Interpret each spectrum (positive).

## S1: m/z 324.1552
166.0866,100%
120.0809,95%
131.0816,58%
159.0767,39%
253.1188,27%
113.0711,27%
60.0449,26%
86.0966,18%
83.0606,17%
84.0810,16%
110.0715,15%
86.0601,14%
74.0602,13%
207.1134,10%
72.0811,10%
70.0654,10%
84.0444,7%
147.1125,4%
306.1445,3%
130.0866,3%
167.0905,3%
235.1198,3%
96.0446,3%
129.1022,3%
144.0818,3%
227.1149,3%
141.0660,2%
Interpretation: Likely Ala-Ser-Phe, CC(N)C(=O)NC(CO)C(=O)NC(Cc1ccccc1)C(=O)O or a close isomer (C15H21N3O5, [M+H]+). Likely class: Polypeptides. Estimated probability 0.77. Eluted at 56 s.
Candidates for C15H21N3O5 [M+H]+, with the chance of each: 0.77 Ala-Ser-Phe, CC(N)C(=O)NC(CO)C(=O)NC(Cc1ccccc1)C(=O)O | 0.23 something else

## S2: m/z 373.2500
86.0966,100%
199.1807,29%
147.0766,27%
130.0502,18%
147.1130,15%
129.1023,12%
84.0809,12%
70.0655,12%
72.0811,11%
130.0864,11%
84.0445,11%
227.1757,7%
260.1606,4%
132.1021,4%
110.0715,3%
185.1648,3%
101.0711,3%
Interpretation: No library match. Formula candidates: C22H33N2O3+, score 0.10. Small ions: 147.0766 C5H11N2O3+, 130.0502 C5H8NO3+, 86.0966 C5H12N+. Eluted at 57 s.

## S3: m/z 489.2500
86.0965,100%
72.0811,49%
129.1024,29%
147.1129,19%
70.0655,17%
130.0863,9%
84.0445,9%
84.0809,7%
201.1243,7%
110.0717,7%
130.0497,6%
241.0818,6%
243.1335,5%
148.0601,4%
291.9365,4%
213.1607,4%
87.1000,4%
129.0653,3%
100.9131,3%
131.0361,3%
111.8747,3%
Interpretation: Best ion formula, uncertain: C20H37N6O6S+. This ion alone may not settle the call. Estimated probability 0.56. Eluted at 57 s.

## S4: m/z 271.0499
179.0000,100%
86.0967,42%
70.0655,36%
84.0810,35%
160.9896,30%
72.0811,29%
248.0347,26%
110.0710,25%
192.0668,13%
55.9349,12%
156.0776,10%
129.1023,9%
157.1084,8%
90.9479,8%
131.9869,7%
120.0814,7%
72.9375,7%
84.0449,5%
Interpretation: Likely iron adduct ion: FeC10H17NO4+. Estimated probability 0.55. Eluted at 57 s.

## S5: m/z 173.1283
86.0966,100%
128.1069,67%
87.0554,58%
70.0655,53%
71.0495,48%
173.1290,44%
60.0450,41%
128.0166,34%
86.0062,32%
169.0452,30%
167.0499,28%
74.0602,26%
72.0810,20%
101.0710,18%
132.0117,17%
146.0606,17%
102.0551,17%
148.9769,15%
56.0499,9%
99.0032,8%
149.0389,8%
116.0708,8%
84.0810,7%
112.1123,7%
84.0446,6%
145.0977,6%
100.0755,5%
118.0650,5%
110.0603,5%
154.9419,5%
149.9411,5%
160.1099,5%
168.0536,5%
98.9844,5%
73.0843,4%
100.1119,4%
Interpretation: Best ion formula, uncertain: C8H17N2O2+. Estimated probability 0.54. Eluted at 57 s.

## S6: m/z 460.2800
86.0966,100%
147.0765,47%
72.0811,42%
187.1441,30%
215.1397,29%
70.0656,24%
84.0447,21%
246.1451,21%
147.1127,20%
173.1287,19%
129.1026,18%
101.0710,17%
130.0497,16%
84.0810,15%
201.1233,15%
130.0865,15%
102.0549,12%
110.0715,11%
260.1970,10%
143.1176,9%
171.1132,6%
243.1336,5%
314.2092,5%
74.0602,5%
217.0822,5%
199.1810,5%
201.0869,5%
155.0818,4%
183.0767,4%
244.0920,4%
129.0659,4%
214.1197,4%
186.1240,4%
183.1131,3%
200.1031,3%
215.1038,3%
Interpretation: Best ion formula, uncertain: C21H44NNaO6P+. This spectrum alone may not be enough to confirm it. Estimated probability 0.62. Eluted at 58 s.

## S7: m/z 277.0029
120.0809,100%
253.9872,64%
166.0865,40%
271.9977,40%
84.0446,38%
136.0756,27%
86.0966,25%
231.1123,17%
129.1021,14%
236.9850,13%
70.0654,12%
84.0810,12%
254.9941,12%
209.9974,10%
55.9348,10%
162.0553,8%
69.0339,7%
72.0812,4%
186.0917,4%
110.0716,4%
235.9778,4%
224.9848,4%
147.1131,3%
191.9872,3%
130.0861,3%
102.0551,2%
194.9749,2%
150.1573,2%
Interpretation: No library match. Formula: undetermined. Small ions: 70.0654 C4H8N+, 69.0339 C4H5O+. Eluted at 60 s.

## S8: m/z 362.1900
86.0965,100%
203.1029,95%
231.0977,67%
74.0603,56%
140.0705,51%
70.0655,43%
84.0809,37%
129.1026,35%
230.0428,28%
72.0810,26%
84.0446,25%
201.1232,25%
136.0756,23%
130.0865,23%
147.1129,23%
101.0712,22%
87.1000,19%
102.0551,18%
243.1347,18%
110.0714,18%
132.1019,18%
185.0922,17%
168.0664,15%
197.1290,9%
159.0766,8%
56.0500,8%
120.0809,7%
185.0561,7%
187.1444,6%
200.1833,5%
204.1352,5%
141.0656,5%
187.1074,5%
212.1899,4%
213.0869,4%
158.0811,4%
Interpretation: Tentatively Thr-Glu-Ile, CCC(C)C(NC(=O)C(CCC(=O)O)NC(=O)C(N)C(C)O)C(=O)O or a related isomer (C15H27N3O7, [M+H]+). Likely class: Polypeptides. Estimated probability 0.51. Eluted at 61 s.
Candidates for C15H27N3O7 [M+H]+, with the chance of each: 0.25 Thr-Glu-Leu, CC(C)CC(NC(=O)C(CCC(=O)O)NC(=O)C(N)C(C)O)C(=O)O | 0.09 Thr-Glu-Ile, CCC(C)C(NC(=O)C(CCC(=O)O)NC(=O)C(N)C(C)O)C(=O)O | 0.66 something else

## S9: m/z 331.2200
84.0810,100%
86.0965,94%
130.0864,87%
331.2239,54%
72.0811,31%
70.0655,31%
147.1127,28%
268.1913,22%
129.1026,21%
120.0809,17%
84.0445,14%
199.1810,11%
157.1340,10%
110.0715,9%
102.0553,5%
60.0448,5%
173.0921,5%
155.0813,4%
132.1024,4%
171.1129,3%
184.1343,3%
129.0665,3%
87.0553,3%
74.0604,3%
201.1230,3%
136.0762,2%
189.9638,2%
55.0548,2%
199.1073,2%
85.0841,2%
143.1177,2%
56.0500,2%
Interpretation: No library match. Formula: undetermined. Small ions: 130.0864 C6H12NO2+, 86.0965 C5H12N+, 84.0810 C5H10N+. Eluted at 61 s.

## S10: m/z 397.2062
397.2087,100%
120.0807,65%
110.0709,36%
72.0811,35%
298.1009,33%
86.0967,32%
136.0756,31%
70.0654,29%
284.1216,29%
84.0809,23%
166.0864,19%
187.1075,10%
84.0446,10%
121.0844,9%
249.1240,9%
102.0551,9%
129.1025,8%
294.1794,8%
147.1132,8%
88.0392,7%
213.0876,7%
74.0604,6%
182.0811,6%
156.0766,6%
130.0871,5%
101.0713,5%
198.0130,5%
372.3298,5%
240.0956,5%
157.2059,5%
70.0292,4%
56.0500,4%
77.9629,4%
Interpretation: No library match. Formula: undetermined. Small ions: 120.0807 C8H10N+, 110.0709 C5H8N3+, 72.0811 C4H10N+. Eluted at 63 s.

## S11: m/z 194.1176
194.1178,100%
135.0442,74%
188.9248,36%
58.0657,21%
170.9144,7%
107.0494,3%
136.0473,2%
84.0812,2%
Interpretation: Tentatively (4-carboxyphenyl)methyl-trimethylazanium, C[N+](C)(C)Cc1ccc(C(=O)O)cc1 or a related isomer (C11H16NO2, [M]+). Likely class: Benzene and substituted derivatives. Estimated probability 0.51. Eluted at 63 s.
Candidates for C11H16NO2 [M]+, with the chance of each: 0.43 (4-carboxyphenyl)methyl-trimethylazanium, C[N+](C)(C)Cc1ccc(C(=O)O)cc1 | 0.03 (3-carboxyphenyl)methyl-trimethylazanium, C[N+](C)(C)Cc1cccc(C(=O)O)c1 | 0.54 something else

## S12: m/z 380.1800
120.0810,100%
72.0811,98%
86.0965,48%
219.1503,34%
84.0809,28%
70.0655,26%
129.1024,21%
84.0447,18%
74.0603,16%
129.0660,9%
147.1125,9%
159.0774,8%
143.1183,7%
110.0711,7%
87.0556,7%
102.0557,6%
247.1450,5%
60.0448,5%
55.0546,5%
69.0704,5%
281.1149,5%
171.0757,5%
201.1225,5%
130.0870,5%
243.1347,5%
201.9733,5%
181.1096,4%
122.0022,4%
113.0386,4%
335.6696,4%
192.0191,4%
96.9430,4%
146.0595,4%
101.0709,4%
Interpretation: Tentatively Val-Phe-Asp, CC(C)C(N)C(=O)NC(Cc1ccccc1)C(=O)NC(CC(=O)O)C(=O)O or a related isomer (C18H25N3O6, [M+H]+). Likely class: Polypeptides. Estimated probability 0.60. Eluted at 63 s.
Candidates for C18H25N3O6 [M+H]+, with the chance of each: 0.60 Val-Phe-Asp, CC(C)C(N)C(=O)NC(Cc1ccccc1)C(=O)NC(CC(=O)O)C(=O)O | 0.40 something else

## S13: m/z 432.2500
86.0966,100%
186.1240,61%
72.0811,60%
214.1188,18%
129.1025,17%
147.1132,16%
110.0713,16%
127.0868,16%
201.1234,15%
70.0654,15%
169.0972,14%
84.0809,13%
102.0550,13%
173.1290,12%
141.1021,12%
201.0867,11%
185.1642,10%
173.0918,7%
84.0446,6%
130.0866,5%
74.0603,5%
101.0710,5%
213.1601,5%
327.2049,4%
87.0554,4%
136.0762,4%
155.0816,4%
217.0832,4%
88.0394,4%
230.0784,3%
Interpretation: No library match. Formula candidates: C23H34N3O5+, score 0.23. Small ions: 147.1132 C6H15N2O2+, 86.0966 C5H12N+, 72.0811 C4H10N+. Eluted at 64 s.

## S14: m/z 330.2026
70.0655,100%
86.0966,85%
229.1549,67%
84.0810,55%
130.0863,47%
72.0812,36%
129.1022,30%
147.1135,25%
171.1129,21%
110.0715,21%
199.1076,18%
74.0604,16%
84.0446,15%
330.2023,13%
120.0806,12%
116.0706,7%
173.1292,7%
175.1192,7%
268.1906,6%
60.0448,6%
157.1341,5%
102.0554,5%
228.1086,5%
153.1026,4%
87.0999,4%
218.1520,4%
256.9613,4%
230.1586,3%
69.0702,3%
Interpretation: Likely formula C15H27N3O5 ([M+H]+, ion C15H28N3O5+). Estimated probability 0.86. Eluted at 68 s.

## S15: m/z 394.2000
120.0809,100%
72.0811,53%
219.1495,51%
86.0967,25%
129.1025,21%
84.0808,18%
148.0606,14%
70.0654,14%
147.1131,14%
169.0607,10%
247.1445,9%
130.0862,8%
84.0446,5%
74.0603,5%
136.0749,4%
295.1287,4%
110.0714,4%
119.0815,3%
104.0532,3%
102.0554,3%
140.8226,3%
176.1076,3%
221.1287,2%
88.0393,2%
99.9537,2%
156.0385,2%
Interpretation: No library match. Formula candidates: C16H32N3O6S+, score 0.39. Small ions: 120.0809 C8H10N+, 86.0967 C5H12N+, 72.0811 C4H10N+. Eluted at 69 s.

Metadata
Organism: Mus musculus
Instrument: Q Exactive
Material: caecum
Method: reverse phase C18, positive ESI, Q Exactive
Extract: methanol-water (1:1)
Title: ABX 3D Mouse Plates 1-16
Accession: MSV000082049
